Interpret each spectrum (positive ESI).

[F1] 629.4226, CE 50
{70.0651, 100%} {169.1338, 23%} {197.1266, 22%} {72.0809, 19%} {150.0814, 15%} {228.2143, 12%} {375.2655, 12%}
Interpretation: Fragments with one fitting formula: 169.1338 C9H17N2O+, 72.0809 C4H10N+, 70.0651 C4H8N+. Often a marker: 70.0651 (proline immonium); isomers are possible. No formula scored well. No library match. RT = 195 s

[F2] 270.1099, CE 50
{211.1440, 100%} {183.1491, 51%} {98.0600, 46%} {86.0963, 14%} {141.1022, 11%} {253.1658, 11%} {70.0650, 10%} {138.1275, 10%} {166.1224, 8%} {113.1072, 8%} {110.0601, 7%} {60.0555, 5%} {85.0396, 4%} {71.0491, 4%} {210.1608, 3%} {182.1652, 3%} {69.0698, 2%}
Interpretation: The ion is C11H17N4O2S+. The selected precursor is its M+1 isotope peak. The spectrum may be mixed. RT = 213 s

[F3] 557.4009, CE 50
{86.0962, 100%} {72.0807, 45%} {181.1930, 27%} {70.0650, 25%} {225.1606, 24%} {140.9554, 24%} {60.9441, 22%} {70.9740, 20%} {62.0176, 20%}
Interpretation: Fragments with one fitting formula: 86.0962 C5H12N+, 72.0807 C4H10N+, 70.0650 C4H8N+. Often a marker: 86.0962 (leucine or isoleucine immonium), 70.0650 (proline immonium); isomers are possible. No formula scored well. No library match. RT = 223 s

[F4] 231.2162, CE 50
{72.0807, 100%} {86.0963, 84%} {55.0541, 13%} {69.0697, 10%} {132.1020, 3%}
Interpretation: Fragments with one fitting formula: 86.0963 C5H12N+, 72.0807 C4H10N+. Often a marker: 86.0963 (leucine or isoleucine immonium); isomers are possible. No formula scored well. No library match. The spectrum may be mixed. RT = 226 s

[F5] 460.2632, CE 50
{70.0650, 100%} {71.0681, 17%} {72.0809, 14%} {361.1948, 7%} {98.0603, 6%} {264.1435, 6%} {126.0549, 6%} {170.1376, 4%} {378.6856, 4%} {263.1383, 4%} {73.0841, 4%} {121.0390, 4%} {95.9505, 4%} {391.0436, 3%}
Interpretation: C24H35N4O5+; most likely C24H34N4O5 as [M+H]+. No structure assigned. Class: Polypeptides. The selected precursor is its M+1 isotope peak. RT = 231 s

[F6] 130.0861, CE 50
{84.0443, 100%}(C4H6NO+ loss of C2H6O) {84.0807, 65%}(C5H10N+ loss of CH2O2) {70.0650, 50%}(C4H8N+ loss of C2H4O2) {71.0492, 16%}(C4H7O+ loss of C2H5NO) {56.0494, 11%}(C3H6N+ loss of C3H6O2) {130.0862, 10%}(C6H12NO2+ precursor) {60.0556, 7%} {112.0872, 6%} {41.0385, 4%} {126.8890, 2%}
Interpretation: [M+H]+ of C6H11NO2; best candidate, uncertain: Pipecolic acid, O=C(O)C1CCCCN1. Class: Carboxylic acids and derivatives. The spectrum may be mixed. RT = 239 s.
Structure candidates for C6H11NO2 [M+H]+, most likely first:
Pipecolic acid, O=C(O)C1CCCCN1 0.67
not listed 0.33

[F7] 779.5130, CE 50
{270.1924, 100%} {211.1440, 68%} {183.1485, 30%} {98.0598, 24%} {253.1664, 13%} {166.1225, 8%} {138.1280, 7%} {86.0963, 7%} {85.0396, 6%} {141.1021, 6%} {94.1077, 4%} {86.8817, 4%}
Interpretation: Fragments with one fitting formula: 166.1225 C10H16NO+, 141.1021 C7H13N2O+, 138.1280 C9H16N+, 98.0598 C5H8NO+, 86.0963 C5H12N+, 85.0396 C3H5N2O+. No formula scored well. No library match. RT = 241 s

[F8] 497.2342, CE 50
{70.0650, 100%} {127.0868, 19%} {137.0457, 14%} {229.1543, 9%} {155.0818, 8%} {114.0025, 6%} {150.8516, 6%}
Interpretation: Fragments with one fitting formula: 155.0818 C7H11N2O2+, 137.0457 C5H5N4O+, 127.0868 C6H11N2O+, 70.0650 C4H8N+. Often a marker: 70.0650 (proline immonium); isomers are possible. No formula scored well. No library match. RT = 246 s

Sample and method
Source: Escherichia coli
Mass spectrometer: Thermo Orbitrap Exploris 240
Sample metadata: dose: 4x MIC; material: culture supernatant; strain: clinical isolate; time: 2 h; timepoint: 2h; sample source: E coli bacteria medium supernatant
Dataset: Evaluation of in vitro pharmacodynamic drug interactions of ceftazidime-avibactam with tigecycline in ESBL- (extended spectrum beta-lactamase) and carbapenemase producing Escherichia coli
